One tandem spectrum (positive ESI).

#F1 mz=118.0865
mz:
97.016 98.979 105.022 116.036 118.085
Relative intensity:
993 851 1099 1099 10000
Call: Tentative composition C5H12NO2+. Retention time: 2.6 min.

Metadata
Acquired on: maXis 4G
Run type: blank
Title: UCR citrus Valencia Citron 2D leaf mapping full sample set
